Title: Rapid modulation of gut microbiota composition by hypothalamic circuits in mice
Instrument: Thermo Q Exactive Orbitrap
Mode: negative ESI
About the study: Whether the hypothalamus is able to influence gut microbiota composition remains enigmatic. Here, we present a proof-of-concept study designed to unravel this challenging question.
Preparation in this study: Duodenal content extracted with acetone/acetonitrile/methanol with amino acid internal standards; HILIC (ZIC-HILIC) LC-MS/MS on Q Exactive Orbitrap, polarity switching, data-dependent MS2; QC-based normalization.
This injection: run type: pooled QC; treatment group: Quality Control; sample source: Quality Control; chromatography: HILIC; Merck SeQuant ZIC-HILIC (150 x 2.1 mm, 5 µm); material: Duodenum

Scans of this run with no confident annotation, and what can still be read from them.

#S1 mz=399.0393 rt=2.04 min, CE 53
strong (>30%): 79.9578 80.9657 [HO3S-] 163.0048 164.0130
medium (5-30%): 59.9450 67.0883 119.8396 388.0801
-> C16H15O10S-; most likely C16H16O10S as [M-H]-. No structure assigned. This scan alone may not settle the call.

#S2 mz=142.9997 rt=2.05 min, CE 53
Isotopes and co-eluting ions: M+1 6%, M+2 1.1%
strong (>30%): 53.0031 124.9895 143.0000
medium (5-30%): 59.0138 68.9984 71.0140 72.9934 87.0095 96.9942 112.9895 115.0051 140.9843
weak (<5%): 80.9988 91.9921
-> Neutral losses: H2O to 124.9895, CH2O to 112.9895, CH2O2 to 96.9942, C2H2O3 to 68.9984. Fragments with one fitting formula: 72.9934 C2HO3-, 71.0140 C3H3O2-.

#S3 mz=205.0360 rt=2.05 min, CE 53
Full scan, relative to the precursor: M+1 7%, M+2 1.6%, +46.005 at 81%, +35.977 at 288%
strong (>30%): 59.0138 [C2H3O2- (loss of C5H6O5)] 71.0140 [C3H3O2- (loss of C4H6O5)] 72.9934 [C2HO3- (loss of C5H8O4)] 99.0098 [C4H3O3- (loss of C3H6O4)] 112.9895
medium (5-30%): 55.0190 [C3H3O- (loss of C4H6O6)] 75.0091 [C2H3O3- (loss of C5H6O4)] 83.0143 [C4H3O2- (loss of C3H6O5)] 87.0094 [C3H3O3- (loss of C4H6O4)] 89.0254 [C3H5O3- (loss of C4H4O4)] 111.0100 115.0055 129.0212 145.0161
-> Composition C7H9O7-; not identified further.

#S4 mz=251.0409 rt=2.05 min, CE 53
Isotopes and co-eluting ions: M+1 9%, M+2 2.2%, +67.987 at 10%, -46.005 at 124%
strong (>30%): 59.0138 [C2H3O2- (loss of C6H8O7)] 71.0140 [C3H3O2- (loss of C5H8O7)] 112.9895 173.0103 [C6H5O6- (loss of C2H6O3)]
medium (5-30%): 68.9985 [C3HO2- (loss of C5H10O7)] 72.9934 [C2HO3- (loss of C6H10O6)] 83.0143 [C4H3O2- (loss of C4H8O7)] 87.0095 [C3H3O3- (loss of C5H8O6)] 99.0098 [C4H3O3- (loss of C4H8O6)] 111.0103 115.0052 143.0000 145.0158 205.0361 [C7H9O7- (loss of CH2O2)]
-> Best ion formula, uncertain: C8H11O9-.

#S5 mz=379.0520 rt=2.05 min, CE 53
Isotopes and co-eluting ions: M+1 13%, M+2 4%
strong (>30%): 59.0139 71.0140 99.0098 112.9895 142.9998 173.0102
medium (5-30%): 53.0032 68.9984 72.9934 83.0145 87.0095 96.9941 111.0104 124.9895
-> Fragments with one fitting formula: 72.9934 C2HO3-, 71.0140 C3H3O2-, 59.0139 C2H3O2-.

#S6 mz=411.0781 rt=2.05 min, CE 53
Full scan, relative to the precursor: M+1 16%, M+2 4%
strong (>30%): 59.0138 [C2H3O2-] 71.0140 [C3H3O2-] 99.0099 112.9896 143.0000 173.0102 [C6H5O6-]
medium (5-30%): 68.9982 [C3HO2-] 72.9933 [C2HO3-] 83.0144 [C4H3O2-] 87.0095 [C3H3O3-] 96.9943 115.0054 124.9895 347.0263 [C12H11O12- (loss of C2H8O2)]
-> Best ion formula, uncertain: C14H19O14-.

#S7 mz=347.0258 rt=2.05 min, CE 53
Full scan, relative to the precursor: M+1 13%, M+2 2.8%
strong (>30%): 71.0139 [C3H3O2-] 99.0098 [C4H3O3-] 112.9895 142.9999 173.0100 [C6H5O6- (loss of C6H6O6)]
medium (5-30%): 53.0032 [C3HO-] 55.0189 [C3H3O-] 59.0138 [C2H3O2-] 68.9984 [C3HO2-] 72.9932 [C2HO3-] 83.0145 [C4H3O2-] 87.0094 [C3H3O3-] 96.9940 [C4HO3-] 124.9891
-> Best ion formula, uncertain: C12H11O12-.

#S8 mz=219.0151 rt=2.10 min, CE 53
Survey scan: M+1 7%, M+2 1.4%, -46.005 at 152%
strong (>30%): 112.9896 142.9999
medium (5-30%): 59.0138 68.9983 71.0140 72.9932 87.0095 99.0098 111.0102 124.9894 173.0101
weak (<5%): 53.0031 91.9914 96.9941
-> Composition C7H7O8-; not identified further.

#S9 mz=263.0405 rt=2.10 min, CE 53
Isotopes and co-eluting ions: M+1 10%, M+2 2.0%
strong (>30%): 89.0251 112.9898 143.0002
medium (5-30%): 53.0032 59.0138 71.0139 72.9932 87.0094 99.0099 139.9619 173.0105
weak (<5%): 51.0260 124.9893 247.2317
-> Fragments with one fitting formula: 72.9932 C2HO3-, 71.0139 C3H3O2-, 59.0138 C2H3O2-.

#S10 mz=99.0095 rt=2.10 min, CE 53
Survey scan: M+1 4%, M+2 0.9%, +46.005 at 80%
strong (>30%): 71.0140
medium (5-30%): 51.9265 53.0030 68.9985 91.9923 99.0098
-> Neutral losses: CO to 71.0140, CH2O2 to 53.0030. Fragments with one fitting formula: 71.0140 C3H3O2-.

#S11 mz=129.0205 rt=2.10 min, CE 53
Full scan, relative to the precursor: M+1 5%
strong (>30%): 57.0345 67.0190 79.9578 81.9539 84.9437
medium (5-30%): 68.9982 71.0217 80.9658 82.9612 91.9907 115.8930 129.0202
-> Likely inorganic or metal-containing ion. This scan alone may not settle the call.

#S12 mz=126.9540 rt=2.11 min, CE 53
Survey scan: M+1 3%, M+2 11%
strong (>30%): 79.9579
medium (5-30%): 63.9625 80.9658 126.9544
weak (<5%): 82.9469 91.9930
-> Likely inorganic or metal-containing ion.

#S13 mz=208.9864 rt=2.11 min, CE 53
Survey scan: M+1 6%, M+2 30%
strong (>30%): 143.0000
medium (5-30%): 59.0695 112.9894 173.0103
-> Best ion formula, uncertain: C6H6ClO6-. This ion alone may not settle the call.

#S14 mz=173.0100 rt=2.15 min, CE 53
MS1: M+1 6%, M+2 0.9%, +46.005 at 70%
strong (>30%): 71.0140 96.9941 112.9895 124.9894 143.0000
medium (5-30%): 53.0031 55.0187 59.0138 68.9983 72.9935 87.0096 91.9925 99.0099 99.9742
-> Composition C6H5O6-; not identified further.

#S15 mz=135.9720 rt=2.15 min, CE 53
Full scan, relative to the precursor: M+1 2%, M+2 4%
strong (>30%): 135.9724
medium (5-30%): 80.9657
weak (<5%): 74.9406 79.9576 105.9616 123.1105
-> Likely inorganic or metal-containing ion.

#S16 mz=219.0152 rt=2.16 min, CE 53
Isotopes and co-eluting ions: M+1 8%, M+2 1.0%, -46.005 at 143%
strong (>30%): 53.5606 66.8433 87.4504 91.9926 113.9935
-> Best ion formula, uncertain: C7H7O8-. This ion alone may not settle the call. Much of the strong signal is not assigned to this ion.

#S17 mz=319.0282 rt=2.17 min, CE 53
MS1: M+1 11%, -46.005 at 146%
strong (>30%): 68.9959 [CF3-]
medium (5-30%): 70.0957 91.9917 111.0940 112.9871 113.9146 186.9159 187.2129
-> Best ion formula, uncertain: C9H10F3O9-. This ion alone may not settle the call.

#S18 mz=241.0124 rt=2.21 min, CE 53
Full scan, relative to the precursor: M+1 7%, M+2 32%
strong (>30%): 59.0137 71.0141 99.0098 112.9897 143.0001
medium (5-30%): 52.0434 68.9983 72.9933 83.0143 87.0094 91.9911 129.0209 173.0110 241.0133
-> Best ion formula, uncertain: C7H10ClO7-. This ion alone may not settle the call.

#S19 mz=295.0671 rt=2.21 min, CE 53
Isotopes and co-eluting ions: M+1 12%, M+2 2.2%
strong (>30%): 89.0251 [C3H5O3-] 142.9999
medium (5-30%): 59.0138 [C2H3O2-] 59.9203 62.8946 71.0140 [C3H3O2-] 99.0100 111.0100 112.9895 143.0103 173.0100 [C6H5O6- (loss of C4H10O4)]
-> C10H15O10-; most likely C10H16O10 as [M-H]-. No structure assigned.

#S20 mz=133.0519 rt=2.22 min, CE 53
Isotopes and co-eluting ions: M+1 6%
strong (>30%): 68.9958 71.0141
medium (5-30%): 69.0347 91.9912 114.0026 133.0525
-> Fragments with one fitting formula: 71.0141 C3H3O2-, 69.0347 C4H5O-.

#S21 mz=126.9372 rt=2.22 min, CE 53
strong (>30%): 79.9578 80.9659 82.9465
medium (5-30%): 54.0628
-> Likely inorganic or metal-containing ion. The spectrum may be mixed.

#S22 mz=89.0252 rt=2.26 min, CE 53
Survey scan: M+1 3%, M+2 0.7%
strong (>30%): 89.0251 [C3H5O3- precursor]
weak (<5%): 71.0142 [C3H3O2- (loss of H2O)] 72.9931 [C2HO3- (loss of CH4)] 87.0094
-> C3H5O3-; most likely C3H6O3 as [M-H]-. No structure assigned.
Ranked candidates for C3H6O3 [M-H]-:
- Lactic acid, CC(O)C(=O)O 0.24
- 1,1-dihydroxypropan-2-one, CC(=O)C(O)O 0.08
- Dihydroxyacetone, O=C(CO)CO 0.06
- prop-2-ene-1,1,2-triol, C=C(O)C(O)O 0.05
- 3,3-dihydroxypropanal, O=CCC(O)O 0.04
- none of these 0.53

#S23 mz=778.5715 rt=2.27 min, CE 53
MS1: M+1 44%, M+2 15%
strong (>30%): 59.0138 [C2H3O2-] 732.5690
medium (5-30%): 71.0141 [C3H3O2-] 72.9935 [C2HO3-] 79.9574 152.1563 225.2232 [C15H29O-] 297.9135 540.6458
-> Best ion formula, uncertain: C41H80NO12-.

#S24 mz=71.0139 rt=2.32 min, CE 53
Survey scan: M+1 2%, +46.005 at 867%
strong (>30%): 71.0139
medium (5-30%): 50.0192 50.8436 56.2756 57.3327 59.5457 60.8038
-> Best ion formula, uncertain: C3H3O2-. May be an in-source fragment.

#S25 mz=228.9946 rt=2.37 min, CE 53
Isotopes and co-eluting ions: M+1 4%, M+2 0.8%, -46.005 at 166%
strong (>30%): 68.9959 [CF3- (loss of C3H3F3O4)] 112.9871
medium (5-30%): 182.9896 [C3HF6O2- (loss of CH2O2)]
weak (<5%): 79.9578
-> Best ion formula, uncertain: C4H3F6O4-.

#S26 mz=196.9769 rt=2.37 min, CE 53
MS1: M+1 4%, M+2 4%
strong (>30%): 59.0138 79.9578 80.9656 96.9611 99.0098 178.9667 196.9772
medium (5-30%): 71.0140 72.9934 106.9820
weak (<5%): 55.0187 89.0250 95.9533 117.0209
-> Neutral losses: H2O to 178.9667. Fragments with one fitting formula: 72.9934 C2HO3-, 71.0140 C3H3O2-, 59.0138 C2H3O2-.

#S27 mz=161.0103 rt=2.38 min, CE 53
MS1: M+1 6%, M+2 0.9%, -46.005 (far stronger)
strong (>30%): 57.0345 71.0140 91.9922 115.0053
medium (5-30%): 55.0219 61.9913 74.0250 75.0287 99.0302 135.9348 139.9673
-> Neutral losses: CH2O2 to 115.0053. Fragments with one fitting formula: 71.0140 C3H3O2-, 57.0345 C3H5O-.

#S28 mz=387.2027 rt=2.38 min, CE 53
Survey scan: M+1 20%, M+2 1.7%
strong (>30%): 71.0139 [C3H3O2-] 75.0091 [C2H3O3-] 85.0301 [C4H5O2-] 387.2043 [C19H31O8- precursor]
medium (5-30%): 55.0188 [C3H3O-] 57.0344 [C3H5O-] 59.0138 [C2H3O2-] 72.9933 [C2HO3-] 79.9576 87.0094 [C3H3O3-] 91.9905 214.8887 370.9835
-> C19H31O8-; most likely C19H32O8 as [M-H]-. No structure assigned.

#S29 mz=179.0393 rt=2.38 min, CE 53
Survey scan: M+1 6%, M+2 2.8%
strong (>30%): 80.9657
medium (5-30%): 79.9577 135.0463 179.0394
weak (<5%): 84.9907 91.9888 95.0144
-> Likely inorganic or metal-containing ion.
